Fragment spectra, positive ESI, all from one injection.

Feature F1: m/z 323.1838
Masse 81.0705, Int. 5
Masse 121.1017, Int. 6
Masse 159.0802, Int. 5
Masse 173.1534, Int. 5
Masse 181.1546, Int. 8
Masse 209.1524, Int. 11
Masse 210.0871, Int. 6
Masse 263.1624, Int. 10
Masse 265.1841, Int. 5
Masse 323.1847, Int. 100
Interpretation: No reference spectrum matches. No formula scored well. Losses from the precursor: C2H4O2 to 263.1624. By mass alone: 121.1017 C9H13+, 81.0705 C6H9+. Observed at 311 s.

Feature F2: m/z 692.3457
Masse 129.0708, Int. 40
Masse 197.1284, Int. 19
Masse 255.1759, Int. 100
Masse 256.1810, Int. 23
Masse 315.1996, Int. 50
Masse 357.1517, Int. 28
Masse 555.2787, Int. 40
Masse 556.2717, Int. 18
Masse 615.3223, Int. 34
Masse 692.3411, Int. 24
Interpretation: Ion formula probably C32H54NO15+. This ion alone may not settle the call. Observed at 312 s.

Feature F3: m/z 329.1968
Masse 81.0709, Int. 6
Masse 93.0715, Int. 17
Masse 107.0845, Int. 19 C8H11+
Masse 108.0899, Int. 3
Masse 121.1026, Int. 5
Masse 135.1208, Int. 3
Masse 149.1330, Int. 100 C11H17+ (C6H12O6 lost)
Masse 150.1362, Int. 12
Masse 189.1656, Int. 7
Masse 329.2010, Int. 3
Interpretation: C17H29O6+; most likely C17H28O6 as [M+H]+. No structure assigned. A better scan would help confirm this. (p = 0.88). Observed at 312 s.

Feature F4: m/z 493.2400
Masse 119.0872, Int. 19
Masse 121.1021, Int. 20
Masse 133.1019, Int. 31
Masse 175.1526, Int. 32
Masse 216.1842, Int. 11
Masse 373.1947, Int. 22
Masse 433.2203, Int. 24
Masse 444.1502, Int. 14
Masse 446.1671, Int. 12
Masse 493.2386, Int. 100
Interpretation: Ion formula probably C24H38NaO9+. A better scan would help confirm this. Observed at 313 s.

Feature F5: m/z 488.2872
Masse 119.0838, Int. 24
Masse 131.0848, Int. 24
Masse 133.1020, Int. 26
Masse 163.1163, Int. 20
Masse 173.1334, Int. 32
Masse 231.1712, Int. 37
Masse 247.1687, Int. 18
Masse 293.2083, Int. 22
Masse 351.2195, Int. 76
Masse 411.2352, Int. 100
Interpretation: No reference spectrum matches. No formula scored well. By mass alone: 131.0848 C10H11+. Observed at 313 s.

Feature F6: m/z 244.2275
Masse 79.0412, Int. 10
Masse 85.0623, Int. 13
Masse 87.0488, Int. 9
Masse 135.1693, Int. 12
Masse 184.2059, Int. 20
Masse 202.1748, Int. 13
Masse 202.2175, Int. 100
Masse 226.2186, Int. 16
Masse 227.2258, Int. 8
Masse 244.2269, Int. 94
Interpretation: Composition C14H30NO2+; not identified further. A better scan would help confirm this. Observed at 314 s.

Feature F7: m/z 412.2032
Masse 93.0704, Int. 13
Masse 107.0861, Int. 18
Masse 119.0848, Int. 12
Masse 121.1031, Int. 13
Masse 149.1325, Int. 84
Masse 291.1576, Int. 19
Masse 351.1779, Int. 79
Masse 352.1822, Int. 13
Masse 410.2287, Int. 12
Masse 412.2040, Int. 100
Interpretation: C19H32NaO8+; most likely C19H32O8 as [M+Na]+. No structure assigned. Class: Carboxylic acids and derivatives. The selected precursor is its M+1 isotope peak. (p = 0.88). Observed at 314 s.

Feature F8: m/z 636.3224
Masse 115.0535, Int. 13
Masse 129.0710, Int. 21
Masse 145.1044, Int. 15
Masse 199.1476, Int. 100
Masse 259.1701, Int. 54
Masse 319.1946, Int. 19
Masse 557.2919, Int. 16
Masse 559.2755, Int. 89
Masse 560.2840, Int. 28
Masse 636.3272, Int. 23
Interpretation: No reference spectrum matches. No formula scored well. By mass alone: 115.0535 C9H7+. Observed at 315 s.

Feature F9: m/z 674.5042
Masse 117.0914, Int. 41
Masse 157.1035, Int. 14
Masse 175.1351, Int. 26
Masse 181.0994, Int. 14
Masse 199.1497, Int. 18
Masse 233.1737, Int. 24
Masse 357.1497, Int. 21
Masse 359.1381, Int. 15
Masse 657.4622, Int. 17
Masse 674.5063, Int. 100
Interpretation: Composition C33H72NO12+; not identified further. A better scan would help confirm this. Observed at 315 s.

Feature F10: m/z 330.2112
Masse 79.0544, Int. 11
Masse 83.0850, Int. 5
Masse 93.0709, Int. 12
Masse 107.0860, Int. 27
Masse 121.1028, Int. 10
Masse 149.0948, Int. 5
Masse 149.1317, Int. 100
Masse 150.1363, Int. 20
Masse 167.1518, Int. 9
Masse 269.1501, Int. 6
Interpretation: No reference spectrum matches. Formula candidates: C17H32NO3S+ 0.09. By mass alone: 107.0860 C8H11+, 79.0544 C6H7+. Observed at 316 s.

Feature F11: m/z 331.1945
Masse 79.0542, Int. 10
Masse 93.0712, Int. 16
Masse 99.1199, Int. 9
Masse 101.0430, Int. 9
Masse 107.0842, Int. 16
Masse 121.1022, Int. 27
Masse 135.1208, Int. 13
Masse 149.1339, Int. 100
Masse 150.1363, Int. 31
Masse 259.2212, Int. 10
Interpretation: Ion formula probably C17H31O4S+. A better scan would help confirm this. Observed at 317 s.

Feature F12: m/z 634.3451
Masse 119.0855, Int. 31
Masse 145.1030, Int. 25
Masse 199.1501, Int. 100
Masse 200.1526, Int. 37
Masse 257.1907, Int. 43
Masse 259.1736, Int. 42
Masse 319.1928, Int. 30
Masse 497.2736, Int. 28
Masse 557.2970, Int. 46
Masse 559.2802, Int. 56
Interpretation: Ion formula probably C30H52NO13+. This ion alone may not settle the call. Observed at 318 s.

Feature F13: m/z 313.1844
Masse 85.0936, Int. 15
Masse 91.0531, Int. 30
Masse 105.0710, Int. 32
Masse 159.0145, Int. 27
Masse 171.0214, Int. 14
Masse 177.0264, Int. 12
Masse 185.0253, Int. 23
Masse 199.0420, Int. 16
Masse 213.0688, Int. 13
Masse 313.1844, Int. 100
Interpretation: Ion formula probably C17H29O3S+. A better scan would help confirm this. Observed at 318 s.

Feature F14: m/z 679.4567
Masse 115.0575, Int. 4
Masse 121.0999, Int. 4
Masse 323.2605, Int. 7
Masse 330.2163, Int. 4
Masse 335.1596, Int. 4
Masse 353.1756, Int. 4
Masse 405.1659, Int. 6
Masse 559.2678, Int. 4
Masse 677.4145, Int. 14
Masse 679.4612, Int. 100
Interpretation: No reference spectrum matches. No formula scored well. Observed at 319 s.

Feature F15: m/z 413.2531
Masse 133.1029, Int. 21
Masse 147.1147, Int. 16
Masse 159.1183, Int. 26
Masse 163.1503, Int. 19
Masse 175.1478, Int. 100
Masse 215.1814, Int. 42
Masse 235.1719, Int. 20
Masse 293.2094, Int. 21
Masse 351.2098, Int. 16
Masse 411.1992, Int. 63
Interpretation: Ion formula probably C22H37O7+. A better scan would help confirm this. Some main peaks are unassigned, so the spectrum may be mixed. Observed at 319 s.

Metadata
Instrument: maXis
Study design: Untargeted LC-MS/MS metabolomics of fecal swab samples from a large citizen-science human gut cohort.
Run type: blank
Dataset: AmericanGut3K dataset
MassIVE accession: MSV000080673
